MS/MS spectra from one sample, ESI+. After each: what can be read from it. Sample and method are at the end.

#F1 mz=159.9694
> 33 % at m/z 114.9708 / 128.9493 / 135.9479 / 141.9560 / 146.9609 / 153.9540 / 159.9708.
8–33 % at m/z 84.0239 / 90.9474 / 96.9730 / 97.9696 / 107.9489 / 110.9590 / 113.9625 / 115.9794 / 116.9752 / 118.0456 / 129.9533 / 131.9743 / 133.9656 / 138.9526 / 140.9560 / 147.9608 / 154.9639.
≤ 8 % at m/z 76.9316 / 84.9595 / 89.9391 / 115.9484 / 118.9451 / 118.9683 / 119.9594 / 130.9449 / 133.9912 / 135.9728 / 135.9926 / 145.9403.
Likely inorganic or metal-containing ion. A better scan would help confirm this. Confidence 0.78. tR 14.7 min.

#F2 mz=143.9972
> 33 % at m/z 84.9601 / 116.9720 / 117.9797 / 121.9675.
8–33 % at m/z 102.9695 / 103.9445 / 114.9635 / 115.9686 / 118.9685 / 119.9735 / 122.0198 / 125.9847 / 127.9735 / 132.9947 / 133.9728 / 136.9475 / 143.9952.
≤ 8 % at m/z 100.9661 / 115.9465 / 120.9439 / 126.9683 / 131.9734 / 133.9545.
Likely inorganic or metal-containing ion. Confidence 0.80. tR 14.7 min.

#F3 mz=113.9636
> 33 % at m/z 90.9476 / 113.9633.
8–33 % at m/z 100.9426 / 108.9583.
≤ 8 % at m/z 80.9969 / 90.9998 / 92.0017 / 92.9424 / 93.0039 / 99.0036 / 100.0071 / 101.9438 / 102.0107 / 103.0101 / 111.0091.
Likely inorganic or metal-containing ion. Confidence 0.80. tR 14.7 min.

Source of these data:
Source: Citrus sinensis
Instrument: maXis 4G
Preparation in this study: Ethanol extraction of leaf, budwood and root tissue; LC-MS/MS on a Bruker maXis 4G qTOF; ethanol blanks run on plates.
Material: Budwood
Disease rating: 4
Genotype: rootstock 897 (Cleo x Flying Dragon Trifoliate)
Strain: Ruby Red scion
Setting: orchard grove
Extract: ethanol
Health: Sick
Data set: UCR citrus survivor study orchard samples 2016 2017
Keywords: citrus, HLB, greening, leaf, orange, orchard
